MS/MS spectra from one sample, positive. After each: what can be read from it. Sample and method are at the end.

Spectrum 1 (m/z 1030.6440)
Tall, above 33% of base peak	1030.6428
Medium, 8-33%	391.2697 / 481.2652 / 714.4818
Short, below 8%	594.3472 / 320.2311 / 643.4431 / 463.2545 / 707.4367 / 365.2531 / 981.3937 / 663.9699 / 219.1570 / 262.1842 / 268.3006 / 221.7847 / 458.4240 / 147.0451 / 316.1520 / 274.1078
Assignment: C51H89N7NaO13+; most likely C51H89N7O13 as [M+Na]+. No structure assigned. Confidence 0.94. Elutes at 19.1 min.
Ranked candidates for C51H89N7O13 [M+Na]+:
  Surfactin A, CC(C)CCCCCCCC1CC(=O)NC(CCC(=O)O)C(=O)NC(CC(C)C)C(=O)NC(CC(C)C)C(=O)NC(C(C)C)C(=O)NC(CC(=O)O)C(=O)NC(CC(C)C)C(=O)NC(CC(C)C)C(=O)O1 (7%)
  Gageostatin C, CCC(C)CC(C)CCCC=CC(=O)NC(CCC(=O)O)C(=O)NC(CC(C)C)C(=O)NC(CC(C)C)C(=O)NC(C(=O)NC(CC(=O)O)C(=O)NC(CC(C)C)C(=O)NC(CC(C)C)C(=O)O)C(C)C (5%)
  other (88%)

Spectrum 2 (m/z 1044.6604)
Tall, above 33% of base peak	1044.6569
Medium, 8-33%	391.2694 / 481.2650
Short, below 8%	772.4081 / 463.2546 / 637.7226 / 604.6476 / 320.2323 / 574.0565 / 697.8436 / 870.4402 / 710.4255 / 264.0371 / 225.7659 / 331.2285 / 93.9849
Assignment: Likely Surfactin B, CC(C)CCCCCCCCC1CC(=O)NC(CCC(=O)O)C(=O)NC(CC(C)C)C(=O)NC(CC(C)C)C(=O)NC(C(C)C)C(=O)NC(CC(=O)O)C(=O)NC(CC(C)C)C(=O)NC(CC(C)C)C(=O)O1 or a close isomer (C52H91N7O13, [M+Na]+). Likely class: Peptidomimetics. Confidence 0.77. Elutes at 20.0 min.
Ranked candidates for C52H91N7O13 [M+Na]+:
  Surfactin B, CC(C)CCCCCCCCC1CC(=O)NC(CCC(=O)O)C(=O)NC(CC(C)C)C(=O)NC(CC(C)C)C(=O)NC(C(C)C)C(=O)NC(CC(=O)O)C(=O)NC(CC(C)C)C(=O)NC(CC(C)C)C(=O)O1 (16%)
  Surfactin, CCCCCCCCCCCC1CC(=O)NC(CCC(=O)O)C(=O)NC(CC(C)C)C(=O)NC(CC(C)C)C(=O)NC(C(C)C)C(=O)NC(CC(=O)O)C(=O)NC(CC(C)C)C(=O)NC(CC(C)C)C(=O)O1 (14%)
  other (70%)

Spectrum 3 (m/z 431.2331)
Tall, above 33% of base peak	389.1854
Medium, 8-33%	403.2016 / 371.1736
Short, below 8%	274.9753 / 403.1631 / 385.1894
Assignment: Mass differences fit C2H4 to 403.2016, C3H6 to 389.1854. Elutes at 20.6 min.

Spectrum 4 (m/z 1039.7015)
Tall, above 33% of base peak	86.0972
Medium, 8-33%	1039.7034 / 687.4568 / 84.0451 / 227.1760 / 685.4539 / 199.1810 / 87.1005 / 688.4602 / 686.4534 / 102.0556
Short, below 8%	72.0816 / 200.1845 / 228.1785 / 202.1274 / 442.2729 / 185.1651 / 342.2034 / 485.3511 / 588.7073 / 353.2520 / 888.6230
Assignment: Likely Surfactin B, CC(C)CCCCCCCCC1CC(=O)NC(CCC(=O)O)C(=O)NC(CC(C)C)C(=O)NC(CC(C)C)C(=O)NC(C(C)C)C(=O)NC(CC(=O)O)C(=O)NC(CC(C)C)C(=O)NC(CC(C)C)C(=O)O1 or a close isomer (C52H91N7O13, [M+NH4]+). Likely class: Peptidomimetics. This ion alone may not settle the call. Confidence 0.87. Elutes at 20.8 min.

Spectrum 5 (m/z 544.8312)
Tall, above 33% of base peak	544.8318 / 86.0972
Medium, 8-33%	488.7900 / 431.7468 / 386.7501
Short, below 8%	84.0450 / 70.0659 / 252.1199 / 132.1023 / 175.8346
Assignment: By mass alone: 132.1023 C6H14NO2+, 86.0972 C5H12N+, 84.0450 C4H6NO+. Elutes at 20.8 min.

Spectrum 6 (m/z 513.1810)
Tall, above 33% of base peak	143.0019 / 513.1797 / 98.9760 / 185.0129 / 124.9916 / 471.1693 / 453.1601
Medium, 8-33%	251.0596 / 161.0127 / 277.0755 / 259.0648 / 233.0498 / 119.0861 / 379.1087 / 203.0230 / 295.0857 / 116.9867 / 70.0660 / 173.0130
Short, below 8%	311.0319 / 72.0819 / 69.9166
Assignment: Mass differences fit C2H4O2 to 453.1601. By mass alone: 119.0861 C9H11+. Elutes at 20.9 min.

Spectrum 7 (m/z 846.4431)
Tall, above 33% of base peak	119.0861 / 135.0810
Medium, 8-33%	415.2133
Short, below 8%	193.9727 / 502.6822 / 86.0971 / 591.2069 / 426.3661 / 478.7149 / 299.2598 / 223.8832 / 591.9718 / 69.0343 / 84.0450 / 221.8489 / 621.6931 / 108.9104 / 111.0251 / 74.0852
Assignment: By mass alone: 135.0810 C9H11O+, 119.0861 C9H11+, 86.0971 C5H12N+, 84.0450 C4H6NO+. Elutes at 20.9 min.

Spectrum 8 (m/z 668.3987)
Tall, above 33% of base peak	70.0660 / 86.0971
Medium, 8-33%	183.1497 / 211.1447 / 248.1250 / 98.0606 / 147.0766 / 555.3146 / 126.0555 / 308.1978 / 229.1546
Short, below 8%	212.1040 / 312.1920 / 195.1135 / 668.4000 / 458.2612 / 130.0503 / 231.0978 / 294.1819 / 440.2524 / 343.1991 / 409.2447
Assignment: Tentatively CCC(C)C(N)C(=O)N1CCCC1C(=O)N1CCCC1C(=O)NC(CC(C)C)C(=O)NC(C(=O)NC(CCC(N)=O)C(=O)O)C(C)O or a related isomer (C31H53N7O9, [M+H]+). Likely class: Polypeptides. Confidence 0.52. Elutes at 20.9 min.
Ranked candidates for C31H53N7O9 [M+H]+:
  CCC(C)C(N)C(=O)N1CCCC1C(=O)N1CCCC1C(=O)NC(CC(C)C)C(=O)NC(C(=O)NC(CCC(N)=O)C(=O)O)C(C)O (20%)
  other (80%)

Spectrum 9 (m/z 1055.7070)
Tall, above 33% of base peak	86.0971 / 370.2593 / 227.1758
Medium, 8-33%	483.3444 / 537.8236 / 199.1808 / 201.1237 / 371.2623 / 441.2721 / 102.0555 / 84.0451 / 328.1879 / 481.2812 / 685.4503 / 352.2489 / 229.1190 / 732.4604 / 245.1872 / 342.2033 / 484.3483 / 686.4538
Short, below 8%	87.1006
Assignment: By mass alone: 102.0555 C4H8NO2+, 86.0971 C5H12N+, 84.0451 C4H6NO+. Elutes at 20.9 min.

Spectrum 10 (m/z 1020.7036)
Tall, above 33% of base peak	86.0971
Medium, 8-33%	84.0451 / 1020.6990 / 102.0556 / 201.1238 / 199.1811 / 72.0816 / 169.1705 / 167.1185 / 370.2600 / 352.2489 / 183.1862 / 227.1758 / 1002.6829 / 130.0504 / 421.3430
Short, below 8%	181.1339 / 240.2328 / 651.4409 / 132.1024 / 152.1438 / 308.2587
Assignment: By mass alone: 169.1705 C10H21N2+, 167.1185 C9H15N2O+, 130.0504 C5H8NO3+, 102.0556 C4H8NO2+, 86.0971 C5H12N+, 84.0451 C4H6NO+, 72.0816 C4H10N+. Elutes at 21.0 min.

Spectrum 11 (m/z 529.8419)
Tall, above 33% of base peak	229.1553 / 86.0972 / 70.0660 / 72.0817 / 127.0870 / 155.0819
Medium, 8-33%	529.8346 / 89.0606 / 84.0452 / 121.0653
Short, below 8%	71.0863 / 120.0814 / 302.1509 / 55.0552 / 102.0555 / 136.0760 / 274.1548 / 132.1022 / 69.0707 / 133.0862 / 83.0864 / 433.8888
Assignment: By mass alone: 155.0819 C7H11N2O2+, 127.0870 C6H11N2O+, 121.0653 C8H9O+, 120.0814 C8H10N+, 102.0555 C4H8NO2+, 86.0972 C5H12N+, 84.0452 C4H6NO+, 71.0863 C5H11+. Elutes at 21.0 min.

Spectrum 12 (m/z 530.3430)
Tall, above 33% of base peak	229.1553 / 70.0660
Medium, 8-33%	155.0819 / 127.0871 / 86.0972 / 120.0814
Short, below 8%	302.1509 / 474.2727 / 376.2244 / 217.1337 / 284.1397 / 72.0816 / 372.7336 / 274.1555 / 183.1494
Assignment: By mass alone: 155.0819 C7H11N2O2+, 127.0871 C6H11N2O+, 120.0814 C8H10N+, 86.0972 C5H12N+. Elutes at 21.0 min.

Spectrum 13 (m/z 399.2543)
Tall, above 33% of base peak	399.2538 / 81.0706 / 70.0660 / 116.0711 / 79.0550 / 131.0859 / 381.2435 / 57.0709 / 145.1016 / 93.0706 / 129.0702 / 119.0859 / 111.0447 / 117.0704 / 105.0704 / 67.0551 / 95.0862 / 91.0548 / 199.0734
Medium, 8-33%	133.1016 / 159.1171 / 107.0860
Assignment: Mass differences fit H2O to 381.2435. By mass alone: 145.1016 C11H13+, 131.0859 C10H11+, 129.0702 C10H9+, 119.0859 C9H11+, 116.0711 C5H10NO2+, 93.0706 C7H9+, 81.0706 C6H9+, 79.0550 C6H7+. Elutes at 21.0 min.

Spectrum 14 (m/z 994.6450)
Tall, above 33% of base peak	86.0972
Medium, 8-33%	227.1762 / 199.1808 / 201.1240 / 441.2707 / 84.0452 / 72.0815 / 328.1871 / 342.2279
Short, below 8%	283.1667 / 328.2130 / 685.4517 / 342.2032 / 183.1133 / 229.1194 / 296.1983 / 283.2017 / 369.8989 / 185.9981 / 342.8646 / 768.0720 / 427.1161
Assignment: C50H88N7O13+; most likely C50H87N7O13 as [M+H]+. No structure assigned. Likely class: Peptidomimetics. Confidence 0.93. Elutes at 21.1 min.
Ranked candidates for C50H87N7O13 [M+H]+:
  CCCCCCCCCC1CC(=O)NC(CCC(=O)O)C(=O)NC(CC(C)C)C(=O)NC(CC(C)C)C(=O)NC(C(C)C)C(=O)NC(CC(=O)O)C(=O)NC(CC(C)C)C(=O)NC(CC(C)C)C(=O)O1 (24%)
  Lipopeptide NO, CC(C)CCCCCCC1CC(=O)NC(CCC(=O)O)C(=O)NC(CC(C)C)C(=O)NC(CC(C)C)C(=O)NC(C(C)C)C(=O)NC(CC(=O)O)C(=O)NC(CC(C)C)C(=O)NC(CC(C)C)C(=O)O1 (20%)
  other (56%)

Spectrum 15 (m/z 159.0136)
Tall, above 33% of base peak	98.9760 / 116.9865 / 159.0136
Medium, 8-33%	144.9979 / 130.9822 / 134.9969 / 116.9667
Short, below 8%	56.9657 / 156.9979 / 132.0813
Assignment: Mass differences fit C2H4 to 130.9822, C3H6 to 116.9667. Elutes at 21.5 min.

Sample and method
Source: Bacillus amyloliquefaciens
Acquired on: Q Exactive
Preparation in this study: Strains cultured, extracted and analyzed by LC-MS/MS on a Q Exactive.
Strain: GZYCT-4
Study: Tiny Earth JGI strains Batch 1
MassIVE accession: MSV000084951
